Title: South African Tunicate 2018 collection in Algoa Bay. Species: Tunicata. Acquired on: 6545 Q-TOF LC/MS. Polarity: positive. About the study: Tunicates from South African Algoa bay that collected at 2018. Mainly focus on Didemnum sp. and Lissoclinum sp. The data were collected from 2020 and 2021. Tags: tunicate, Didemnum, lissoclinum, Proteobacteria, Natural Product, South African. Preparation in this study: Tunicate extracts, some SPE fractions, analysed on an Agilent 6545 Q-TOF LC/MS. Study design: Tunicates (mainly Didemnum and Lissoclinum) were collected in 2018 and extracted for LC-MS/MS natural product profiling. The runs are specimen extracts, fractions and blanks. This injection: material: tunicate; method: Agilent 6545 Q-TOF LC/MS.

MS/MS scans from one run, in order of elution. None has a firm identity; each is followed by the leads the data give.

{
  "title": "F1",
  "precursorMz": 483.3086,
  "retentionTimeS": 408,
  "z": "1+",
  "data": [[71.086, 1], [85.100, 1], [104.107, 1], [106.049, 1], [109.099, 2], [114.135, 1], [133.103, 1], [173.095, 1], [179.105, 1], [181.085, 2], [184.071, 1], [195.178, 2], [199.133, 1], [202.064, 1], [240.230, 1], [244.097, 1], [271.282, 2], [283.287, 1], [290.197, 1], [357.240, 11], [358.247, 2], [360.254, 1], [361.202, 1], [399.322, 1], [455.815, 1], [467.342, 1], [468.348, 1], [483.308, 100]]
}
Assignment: By mass alone: 104.107 C5H14NO+, 85.100 C6H13+, 71.086 C5H11+. No formula scored well. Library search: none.

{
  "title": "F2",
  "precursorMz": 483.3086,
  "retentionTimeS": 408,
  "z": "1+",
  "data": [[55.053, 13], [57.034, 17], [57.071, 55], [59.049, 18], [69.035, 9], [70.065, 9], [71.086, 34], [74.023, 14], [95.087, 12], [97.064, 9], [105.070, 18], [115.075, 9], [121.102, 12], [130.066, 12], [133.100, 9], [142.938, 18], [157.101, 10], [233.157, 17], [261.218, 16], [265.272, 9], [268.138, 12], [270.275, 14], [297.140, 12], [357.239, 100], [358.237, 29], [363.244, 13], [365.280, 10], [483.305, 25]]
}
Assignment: By mass alone: 157.101 C12H13+, 130.066 C9H8N+, 105.070 C8H9+, 70.065 C4H8N+, 59.049 C3H7O+, 57.071 C4H9+, 57.034 C3H5O+, 55.053 C4H7+. No formula scored well. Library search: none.

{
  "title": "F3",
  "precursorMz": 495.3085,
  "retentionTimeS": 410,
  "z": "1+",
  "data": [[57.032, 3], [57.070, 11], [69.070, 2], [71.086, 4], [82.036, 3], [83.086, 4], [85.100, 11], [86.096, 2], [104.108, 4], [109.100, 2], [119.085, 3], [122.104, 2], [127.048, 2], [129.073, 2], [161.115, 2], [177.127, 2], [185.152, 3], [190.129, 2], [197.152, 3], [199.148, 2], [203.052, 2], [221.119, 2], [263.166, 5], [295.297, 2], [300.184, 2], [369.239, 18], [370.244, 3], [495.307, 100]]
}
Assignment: Tentative composition C24H48O8P+. This spectrum alone may not be enough to confirm it.
Peak formulas, by exact mass: 57.070 = C4H9+ | 69.070 = C5H9+ | 71.086 = C5H11+ | 83.086 = C6H11+ | 85.100 = C6H13+ | 119.085 = C9H11+ | 177.127 = C12H17O+ | 199.148 = C15H19+ | 369.239 = C17H38O6P+ | 495.307 = C24H48O8P+ precursor

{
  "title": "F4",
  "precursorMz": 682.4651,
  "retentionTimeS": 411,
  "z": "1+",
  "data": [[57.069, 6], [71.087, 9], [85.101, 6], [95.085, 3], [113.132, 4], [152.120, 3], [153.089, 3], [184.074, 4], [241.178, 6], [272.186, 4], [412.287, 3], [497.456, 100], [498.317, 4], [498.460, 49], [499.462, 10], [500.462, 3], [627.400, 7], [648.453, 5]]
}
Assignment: Tentative composition C34H69NO10P+.
Peak formulas, by exact mass: 57.069 = C4H9+ | 85.101 = C6H13+ | 241.178 = C14H25O3+ | 497.456 = C31H61O4+

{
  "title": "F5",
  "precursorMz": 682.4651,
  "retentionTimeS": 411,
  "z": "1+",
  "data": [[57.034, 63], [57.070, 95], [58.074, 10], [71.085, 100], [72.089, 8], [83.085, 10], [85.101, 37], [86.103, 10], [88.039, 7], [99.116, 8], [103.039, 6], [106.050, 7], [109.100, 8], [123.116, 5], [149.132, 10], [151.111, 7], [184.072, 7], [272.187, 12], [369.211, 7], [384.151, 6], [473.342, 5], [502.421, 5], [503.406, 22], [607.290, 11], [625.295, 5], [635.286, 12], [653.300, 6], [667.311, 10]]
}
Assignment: Tentative composition C34H69NO10P+. A better scan would help confirm this.
Peak formulas, by exact mass: 57.034 = C3H5O+ | 57.070 = C4H9+ | 71.085 = C5H11+ | 83.085 = C6H11+ | 85.101 = C6H13+ | 88.039 = C3H6NO2+ | 99.116 = C7H15+ | 103.039 = C4H7O3+ | 106.050 = C3H8NO3+ | 109.100 = C8H13+ | 123.116 = C9H15+ | 149.132 = C11H17+ | 151.111 = C10H15O+ | 184.072 = C5H15NO4P+

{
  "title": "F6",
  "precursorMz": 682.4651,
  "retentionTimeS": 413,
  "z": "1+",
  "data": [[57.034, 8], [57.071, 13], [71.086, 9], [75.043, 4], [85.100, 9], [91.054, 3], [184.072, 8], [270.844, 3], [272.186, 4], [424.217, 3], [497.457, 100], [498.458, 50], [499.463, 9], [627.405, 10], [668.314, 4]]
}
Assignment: Tentative composition C34H69NO10P+. Likely class: Glycerophospholipids.
Peak formulas, by exact mass: 57.034 = C3H5O+ | 57.071 = C4H9+ | 71.086 = C5H11+ | 85.100 = C6H13+ | 184.072 = C5H15NO4P+ | 497.457 = C31H61O4+

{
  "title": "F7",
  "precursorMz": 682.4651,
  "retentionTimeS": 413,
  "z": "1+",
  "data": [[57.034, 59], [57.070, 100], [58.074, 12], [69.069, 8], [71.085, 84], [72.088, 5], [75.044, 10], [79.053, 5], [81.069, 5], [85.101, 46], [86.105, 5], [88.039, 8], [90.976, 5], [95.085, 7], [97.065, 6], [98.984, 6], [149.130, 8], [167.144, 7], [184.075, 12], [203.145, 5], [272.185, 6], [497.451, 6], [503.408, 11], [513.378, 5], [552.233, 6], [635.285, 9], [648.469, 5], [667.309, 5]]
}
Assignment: Tentatively the lipid PS O-28:0;O (C34H68NO10P, [M+H]+). A better scan would help confirm this.
Peak formulas, by exact mass: 57.034 = C3H5O+ | 57.070 = C4H9+ | 69.069 = C5H9+ | 71.085 = C5H11+ | 75.044 = C3H7O2+ | 85.101 = C6H13+ | 88.039 = C3H6NO2+ | 95.085 = C7H11+ | 97.065 = C6H9O+ | 98.984 = H4O4P+ | 167.144 = C11H19O+ | 184.075 = C12H10NO+ | 272.185 = C14H26NO4+ | 503.408 = C32H55O4+ | 513.378 = C29H53O7+

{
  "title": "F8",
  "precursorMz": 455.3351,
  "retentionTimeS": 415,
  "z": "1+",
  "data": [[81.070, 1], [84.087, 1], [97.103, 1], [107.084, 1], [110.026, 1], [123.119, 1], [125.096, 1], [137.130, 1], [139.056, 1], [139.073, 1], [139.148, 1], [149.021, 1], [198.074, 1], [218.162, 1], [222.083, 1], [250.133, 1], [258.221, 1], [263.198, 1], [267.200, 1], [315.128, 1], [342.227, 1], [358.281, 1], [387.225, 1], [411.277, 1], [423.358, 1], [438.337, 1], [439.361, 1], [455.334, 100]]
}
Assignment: Tentative composition C24H48NaO6+. A better scan would help confirm this.

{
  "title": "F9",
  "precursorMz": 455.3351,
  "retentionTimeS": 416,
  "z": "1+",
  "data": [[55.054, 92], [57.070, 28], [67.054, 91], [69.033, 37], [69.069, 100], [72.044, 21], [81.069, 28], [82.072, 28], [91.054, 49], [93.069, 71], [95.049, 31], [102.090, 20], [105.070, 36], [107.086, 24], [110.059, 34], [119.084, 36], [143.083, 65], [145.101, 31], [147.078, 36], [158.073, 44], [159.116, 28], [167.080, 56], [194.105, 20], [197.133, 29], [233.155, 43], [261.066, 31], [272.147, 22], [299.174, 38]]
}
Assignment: By mass alone: 145.101 C11H13+, 107.086 C8H11+, 105.070 C8H9+, 95.049 C6H7O+, 93.069 C7H9+, 91.054 C7H7+, 81.069 C6H9+, 72.044 C3H6NO+, 69.069 C5H9+, 67.054 C5H7+, 57.070 C4H9+, 55.054 C4H7+. No formula scored well. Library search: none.

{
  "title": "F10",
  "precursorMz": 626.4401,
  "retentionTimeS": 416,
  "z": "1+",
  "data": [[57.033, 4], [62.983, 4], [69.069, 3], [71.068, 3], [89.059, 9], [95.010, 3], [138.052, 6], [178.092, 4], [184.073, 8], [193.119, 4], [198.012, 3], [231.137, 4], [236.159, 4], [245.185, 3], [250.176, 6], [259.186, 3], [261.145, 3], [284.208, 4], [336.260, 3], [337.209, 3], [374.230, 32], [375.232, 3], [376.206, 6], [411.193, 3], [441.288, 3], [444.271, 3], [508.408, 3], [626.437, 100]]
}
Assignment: By mass alone: 89.059 C4H9O2+, 57.033 C3H5O+. No formula scored well. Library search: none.

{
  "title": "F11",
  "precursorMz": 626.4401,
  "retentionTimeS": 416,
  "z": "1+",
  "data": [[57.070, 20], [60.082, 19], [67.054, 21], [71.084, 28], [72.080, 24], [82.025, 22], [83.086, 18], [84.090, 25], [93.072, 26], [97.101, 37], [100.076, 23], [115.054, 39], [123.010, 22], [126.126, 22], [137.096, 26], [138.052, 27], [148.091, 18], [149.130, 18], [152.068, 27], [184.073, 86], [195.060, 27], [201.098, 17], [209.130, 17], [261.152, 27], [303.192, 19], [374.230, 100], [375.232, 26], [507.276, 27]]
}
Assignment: By mass alone: 115.054 C9H7+, 100.076 C5H10NO+, 97.101 C7H13+, 83.086 C6H11+, 67.054 C5H7+, 57.070 C4H9+. No formula scored well. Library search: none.

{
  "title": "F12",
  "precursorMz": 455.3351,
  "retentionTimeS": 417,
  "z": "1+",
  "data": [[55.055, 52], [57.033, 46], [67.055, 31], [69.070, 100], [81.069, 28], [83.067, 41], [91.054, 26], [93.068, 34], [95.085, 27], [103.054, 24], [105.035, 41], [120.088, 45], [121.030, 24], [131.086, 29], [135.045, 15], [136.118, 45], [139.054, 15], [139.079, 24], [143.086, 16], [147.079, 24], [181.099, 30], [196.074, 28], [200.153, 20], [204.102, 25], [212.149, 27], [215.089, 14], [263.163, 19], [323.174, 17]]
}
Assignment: Tentative composition C24H48NaO6+. A better scan would help confirm this.
Structure candidates for C24H48O6 [M+Na]+, most likely first: 9% 3-(2,3-Dihydroxypropoxy)-2-hydroxypropyl stearate, CCCCCCCCCCCCCCCCCC(=O)OCC(O)COCC(O)CO | 4% 2-(hydroxymethyl)-6-(16-methylheptadecoxy)oxane-3,4,5-triol, CC(C)CCCCCCCCCCCCCCCOC1OC(CO)C(O)C(O)C1O | 87% something else
Peak formulas, by exact mass: 55.055 = C4H7+ | 57.033 = C3H5O+ | 67.055 = C5H7+ | 69.070 = C5H9+ | 81.069 = C6H9+ | 91.054 = C7H7+ | 95.085 = C7H11+ | 103.054 = C8H7+ | 131.086 = C10H11+ | 143.086 = C11H11+ | 215.089 = C8H16NaO5+

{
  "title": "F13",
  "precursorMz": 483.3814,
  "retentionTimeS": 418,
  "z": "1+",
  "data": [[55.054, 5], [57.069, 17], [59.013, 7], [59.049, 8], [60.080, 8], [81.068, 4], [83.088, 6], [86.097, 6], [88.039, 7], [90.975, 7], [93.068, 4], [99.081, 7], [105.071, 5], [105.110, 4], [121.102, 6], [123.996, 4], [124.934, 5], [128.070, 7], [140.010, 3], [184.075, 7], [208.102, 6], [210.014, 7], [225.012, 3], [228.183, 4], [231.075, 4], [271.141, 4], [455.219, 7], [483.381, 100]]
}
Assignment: By mass alone: 99.081 C6H11O+, 88.039 C3H6NO2+, 86.097 C5H12N+, 60.080 C3H10N+, 59.049 C3H7O+, 59.013 C2H3O2+, 57.069 C4H9+, 55.054 C4H7+. No formula scored well. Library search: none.

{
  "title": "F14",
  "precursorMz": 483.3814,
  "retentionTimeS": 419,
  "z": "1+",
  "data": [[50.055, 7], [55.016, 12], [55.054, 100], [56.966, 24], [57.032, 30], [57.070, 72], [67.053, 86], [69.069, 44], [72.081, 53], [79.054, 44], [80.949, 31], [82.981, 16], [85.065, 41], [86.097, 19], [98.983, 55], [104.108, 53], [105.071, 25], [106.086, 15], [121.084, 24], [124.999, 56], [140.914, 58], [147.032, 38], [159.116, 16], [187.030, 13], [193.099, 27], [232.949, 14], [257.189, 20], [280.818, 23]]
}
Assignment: By mass alone: 159.116 C12H15+, 106.086 C4H12NO2+, 86.097 C5H12N+, 85.065 C5H9O+, 79.054 C6H7+, 72.081 C4H10N+, 67.053 C5H7+, 57.070 C4H9+, 55.054 C4H7+. No formula scored well. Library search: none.

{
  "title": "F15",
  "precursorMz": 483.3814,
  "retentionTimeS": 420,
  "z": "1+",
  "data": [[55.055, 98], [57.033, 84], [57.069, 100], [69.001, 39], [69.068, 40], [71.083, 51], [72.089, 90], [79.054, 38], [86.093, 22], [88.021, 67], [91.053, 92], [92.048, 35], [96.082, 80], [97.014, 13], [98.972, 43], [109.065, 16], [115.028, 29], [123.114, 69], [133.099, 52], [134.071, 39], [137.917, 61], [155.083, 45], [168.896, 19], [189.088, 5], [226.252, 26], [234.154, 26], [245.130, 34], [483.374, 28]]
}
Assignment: By mass alone: 134.071 C7H8N3+, 109.065 C7H9O+, 79.054 C6H7+, 57.069 C4H9+, 57.033 C3H5O+, 55.055 C4H7+. No formula scored well. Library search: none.

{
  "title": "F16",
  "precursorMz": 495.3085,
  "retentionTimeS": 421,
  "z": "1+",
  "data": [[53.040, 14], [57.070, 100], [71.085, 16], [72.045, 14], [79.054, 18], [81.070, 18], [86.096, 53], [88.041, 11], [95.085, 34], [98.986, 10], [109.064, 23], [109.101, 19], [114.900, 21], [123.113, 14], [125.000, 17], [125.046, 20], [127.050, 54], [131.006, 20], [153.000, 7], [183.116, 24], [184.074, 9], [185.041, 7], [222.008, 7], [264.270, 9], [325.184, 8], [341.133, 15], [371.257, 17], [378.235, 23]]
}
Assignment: By mass alone: 127.050 C5H7N2O2+, 109.101 C8H13+, 95.085 C7H11+, 86.096 C5H12N+, 81.070 C6H9+, 79.054 C6H7+, 71.085 C5H11+, 57.070 C4H9+. No formula scored well. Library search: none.

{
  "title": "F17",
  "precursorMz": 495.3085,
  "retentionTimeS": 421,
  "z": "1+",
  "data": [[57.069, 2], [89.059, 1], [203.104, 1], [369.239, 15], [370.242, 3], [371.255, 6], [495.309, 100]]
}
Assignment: By mass alone: 89.059 C4H9O2+, 57.069 C4H9+. No formula scored well. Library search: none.

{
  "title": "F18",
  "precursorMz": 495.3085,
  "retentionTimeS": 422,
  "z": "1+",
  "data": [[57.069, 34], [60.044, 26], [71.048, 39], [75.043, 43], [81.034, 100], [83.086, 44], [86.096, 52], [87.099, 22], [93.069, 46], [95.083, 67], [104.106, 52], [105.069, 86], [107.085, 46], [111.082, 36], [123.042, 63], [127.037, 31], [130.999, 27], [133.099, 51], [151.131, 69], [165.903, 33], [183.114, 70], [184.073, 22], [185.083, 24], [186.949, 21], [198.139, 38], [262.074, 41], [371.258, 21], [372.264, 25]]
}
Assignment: By mass alone: 107.085 C8H11+, 86.096 C5H12N+, 83.086 C6H11+, 81.034 C5H5O+, 60.044 C2H6NO+, 57.069 C4H9+. No formula scored well. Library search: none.

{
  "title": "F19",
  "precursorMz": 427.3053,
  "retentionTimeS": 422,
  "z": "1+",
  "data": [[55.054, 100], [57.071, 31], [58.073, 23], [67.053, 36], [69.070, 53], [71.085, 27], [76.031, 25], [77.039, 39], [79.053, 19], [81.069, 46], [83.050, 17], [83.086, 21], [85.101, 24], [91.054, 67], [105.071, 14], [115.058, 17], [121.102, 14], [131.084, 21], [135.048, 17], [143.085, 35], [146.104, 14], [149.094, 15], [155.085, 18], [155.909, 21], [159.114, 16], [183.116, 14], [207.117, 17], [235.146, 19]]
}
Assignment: By mass alone: 155.085 C12H11+, 143.085 C11H11+, 91.054 C7H7+, 85.101 C6H13+, 83.086 C6H11+, 81.069 C6H9+, 79.053 C6H7+, 77.039 C6H5+, 71.085 C5H11+, 69.070 C5H9+, 67.053 C5H7+, 55.054 C4H7+. No formula scored well. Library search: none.
